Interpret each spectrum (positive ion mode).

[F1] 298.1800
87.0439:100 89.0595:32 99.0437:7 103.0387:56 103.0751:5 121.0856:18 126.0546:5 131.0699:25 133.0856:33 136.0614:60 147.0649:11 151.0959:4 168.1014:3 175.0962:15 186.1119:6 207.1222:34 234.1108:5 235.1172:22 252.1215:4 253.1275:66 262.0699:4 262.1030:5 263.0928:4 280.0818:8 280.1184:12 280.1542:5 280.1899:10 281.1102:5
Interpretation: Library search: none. No confident formula. Small ions: 136.0614 C5H6N5+, 103.0751 C5H11O2+, 99.0437 C5H7O2+, 89.0595 C4H9O2+, 87.0439 C4H7O2+. Commonly read as 136.0614 (protonated adenine), 89.0595 (polyethylene glycol unit), though other structures fit. It comes off at 2.4 min.

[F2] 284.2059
87.0439:22[C4H7O2+ (loss of C8H23NO4)] 89.0595:19[C4H9O2+ (loss of C8H21NO4)] 99.0437:9[C5H7O2+ (loss of C7H23NO4)] 103.0386:100[C4H7O3+ (loss of C8H23NO3)] 103.0750:33[C5H11O2+ (loss of C7H19NO4)] 107.0699:4 119.0699:16[C5H11O3+ (loss of C7H19NO3)] 133.0855:15 147.0647:16[C6H11O4+ (loss of C6H19NO2)] 163.0960:6 165.0753:2 177.1116:3 191.0907:11 221.1013:47 239.1482:27[C10H23O6+ (loss of C2H7N)] 267.1065:9
Interpretation: Tentative composition C12H30NO6+. It comes off at 2.4 min.

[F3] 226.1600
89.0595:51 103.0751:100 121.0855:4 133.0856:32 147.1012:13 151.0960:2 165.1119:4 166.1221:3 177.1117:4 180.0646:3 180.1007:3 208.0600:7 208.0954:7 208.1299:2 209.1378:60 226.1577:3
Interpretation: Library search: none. No confident formula. It comes off at 2.4 min.

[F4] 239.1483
89.0595:100[C4H9O2+ (loss of C6H14O4)] 107.0701:2 133.0856:45 151.0962:3 177.1121:5[C8H17O4+ (loss of C2H6O2)] 195.1230:2 221.1318:3
Interpretation: Tentatively pentaethylene glycol, OCCOCCOCCOCCOCCO (C10H22O6, [M+H]+). Class: Organooxygen compounds. It comes off at 2.4 min.
Possible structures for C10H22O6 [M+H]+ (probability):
pentaethylene glycol, OCCOCCOCCOCCOCCO, p=0.56
other, p=0.44

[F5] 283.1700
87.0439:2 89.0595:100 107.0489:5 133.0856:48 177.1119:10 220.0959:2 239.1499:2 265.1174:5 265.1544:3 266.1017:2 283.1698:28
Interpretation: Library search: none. No confident formula. Small ions: 89.0595 C4H9O2+. Commonly read as 89.0595 (polyethylene glycol unit), though other structures fit. It comes off at 2.4 min.

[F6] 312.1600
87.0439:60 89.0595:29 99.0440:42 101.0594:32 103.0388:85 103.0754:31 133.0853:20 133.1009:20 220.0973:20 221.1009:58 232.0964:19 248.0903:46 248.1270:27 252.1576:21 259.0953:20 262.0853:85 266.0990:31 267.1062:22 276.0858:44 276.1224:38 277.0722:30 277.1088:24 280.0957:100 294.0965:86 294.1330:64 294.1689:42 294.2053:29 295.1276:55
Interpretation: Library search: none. No confident formula. Small ions: 103.0754 C5H11O2+, 103.0388 C4H7O3+, 101.0594 C5H9O2+, 99.0440 C5H7O2+, 89.0595 C4H9O2+, 87.0439 C4H7O2+. Commonly read as 89.0595 (polyethylene glycol unit), though other structures fit. It comes off at 2.5 min.

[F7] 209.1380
87.0439:3 89.0595:85[C4H9O2+ (loss of C5H12O3)] 103.0751:100[C5H11O2+ (*CCOCCOC)] 107.0700:2 107.0852:2 109.0645:2 121.0645:2 121.0855:2 133.0856:31 135.0801:2 147.1012:6[C7H15O3+ (*CCOCCOCCOC)] 149.0959:2 151.0970:2 163.0748:3 191.0329:3 191.1200:3 209.1388:10[precursor]
Interpretation: [M+H]+ of C9H20O5, probably COCCOCCOCCOCCO. Class: Organooxygen compounds. It comes off at 2.5 min.
Possible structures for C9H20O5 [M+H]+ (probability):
COCCOCCOCCOCCO, p=0.82
other, p=0.18

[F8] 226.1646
89.0595:49[C4H9O2+ (loss of C5H15NO3)] 103.0751:100[C5H11O2+ (*CCOCCOC)] 121.0855:4 133.0855:32 147.1012:13[C7H15O3+ (*CCOCCOCCOC)] 165.1118:5[C7H17O4+ (loss of C2H7NO)] 166.0851:2 166.1221:3 177.1117:4 180.0639:2 180.1002:3 208.0600:9 208.0955:8 209.1378:63[C9H21O5+ (loss of NH3)]
Interpretation: [M+NH4]+ of C9H20O5, probably COCCOCCOCCOCCO. Class: Organooxygen compounds. It comes off at 2.5 min.
Possible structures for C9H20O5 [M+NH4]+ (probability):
COCCOCCOCCOCCO, p=0.71
other, p=0.29

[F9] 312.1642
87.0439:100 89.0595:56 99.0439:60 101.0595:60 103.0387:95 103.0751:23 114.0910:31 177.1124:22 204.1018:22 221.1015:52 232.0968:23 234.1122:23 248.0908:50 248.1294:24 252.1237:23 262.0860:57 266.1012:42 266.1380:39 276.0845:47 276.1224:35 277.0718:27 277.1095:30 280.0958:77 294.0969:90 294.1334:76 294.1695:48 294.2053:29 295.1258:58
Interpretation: Tentative composition C12H26NO8+. This scan alone may not settle the call. It comes off at 2.6 min.

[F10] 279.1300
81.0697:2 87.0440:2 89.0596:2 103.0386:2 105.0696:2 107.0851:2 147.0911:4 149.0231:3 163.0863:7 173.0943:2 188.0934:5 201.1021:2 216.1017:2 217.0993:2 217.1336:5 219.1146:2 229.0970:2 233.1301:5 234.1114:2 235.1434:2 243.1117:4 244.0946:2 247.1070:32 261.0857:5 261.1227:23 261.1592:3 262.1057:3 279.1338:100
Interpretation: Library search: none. No confident formula. Small ions: 107.0851 C8H11+, 105.0696 C8H9+, 89.0596 C4H9O2+, 87.0440 C4H7O2+, 81.0697 C6H9+. It comes off at 2.6 min.

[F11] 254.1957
87.0439:38[C4H7O2+ (loss of C7H21NO3)] 89.0596:65[C4H9O2+ (loss of C7H19NO3)] 103.0387:50[C4H7O3+ (loss of C7H21NO2)] 103.0751:55[C5H11O2+ (loss of C6H17NO3)] 113.0595:14[C6H9O2+ (loss of C5H19NO3)] 117.0543:89[C5H9O3+ (loss of C6H19NO2)] 133.0856:32 151.0962:75[C6H15O4+ (loss of C5H13NO)] 154.1223:14[C9H16NO+ (loss of C2H12O4)] 162.0903:12 175.0966:19 179.0914:12 190.0848:22 192.1009:15 194.0799:13 194.1531:11 208.0959:29 209.1382:100[C9H21O5+ (loss of C2H7N)] 218.0810:17 218.1169:18 219.0664:12 219.1225:14 236.0556:11 236.0911:84 236.1279:40 236.1635:33 237.0756:11 237.1253:12
Interpretation: Tentative composition C11H28NO5+. It comes off at 2.7 min.

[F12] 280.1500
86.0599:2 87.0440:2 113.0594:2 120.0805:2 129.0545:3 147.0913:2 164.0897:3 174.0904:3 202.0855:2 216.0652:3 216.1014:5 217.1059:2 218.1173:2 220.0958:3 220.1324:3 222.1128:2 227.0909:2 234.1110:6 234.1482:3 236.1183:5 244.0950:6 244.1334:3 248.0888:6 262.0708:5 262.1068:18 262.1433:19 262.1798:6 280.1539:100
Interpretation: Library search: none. No confident formula. Small ions: 129.0545 C6H9O3+, 113.0594 C6H9O2+, 87.0440 C4H7O2+, 86.0599 C4H8NO+. It comes off at 2.7 min.

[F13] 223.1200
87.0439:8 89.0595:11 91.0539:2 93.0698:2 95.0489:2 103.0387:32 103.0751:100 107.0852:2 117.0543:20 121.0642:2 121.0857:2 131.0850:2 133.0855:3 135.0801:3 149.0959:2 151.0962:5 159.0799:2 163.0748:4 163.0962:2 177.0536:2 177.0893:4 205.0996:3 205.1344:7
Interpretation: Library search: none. No confident formula. Small ions: 103.0751 C5H11O2+, 89.0595 C4H9O2+, 87.0439 C4H7O2+. It comes off at 2.8 min.

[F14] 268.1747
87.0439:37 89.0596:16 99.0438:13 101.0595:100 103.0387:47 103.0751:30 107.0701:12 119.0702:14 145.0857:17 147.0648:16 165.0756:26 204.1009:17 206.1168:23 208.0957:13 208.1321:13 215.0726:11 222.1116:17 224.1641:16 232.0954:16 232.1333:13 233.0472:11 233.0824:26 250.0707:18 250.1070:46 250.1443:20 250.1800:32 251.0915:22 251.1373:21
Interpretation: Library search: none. No confident formula. Small ions: 165.0756 C6H13O5+, 119.0702 C5H11O3+, 107.0701 C4H11O3+, 103.0751 C5H11O2+, 89.0596 C4H9O2+. Commonly read as 89.0596 (polyethylene glycol unit), though other structures fit. It comes off at 2.8 min.

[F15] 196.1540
89.0595:71[C4H9O2+ (loss of C4H13NO2)] 91.0751:7[C4H11O2+ (loss of C4H11NO2)] 103.0751:18[C5H11O2+ (*COCCOCC)] 117.0907:100[C6H13O2+ (*CCOCCOCC)] 133.0856:38 135.1013:2 136.0390:5 136.0752:3 150.0541:2 150.0907:6 154.0493:3 164.0338:3 168.1009:2 178.0489:4 178.0851:9 178.1220:5 179.1273:55[C8H19O4+ (loss of NH3)]
Interpretation: [M+NH4]+ of C8H18O4, probably 2-[2-(2-Ethoxyethoxy)ethoxy]ethanol, CCOCCOCCOCCO. Class: Organooxygen compounds. It comes off at 2.8 min.
Possible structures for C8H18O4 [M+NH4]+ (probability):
2-[2-(2-Ethoxyethoxy)ethoxy]ethanol, CCOCCOCCOCCO, p=0.72
other, p=0.28
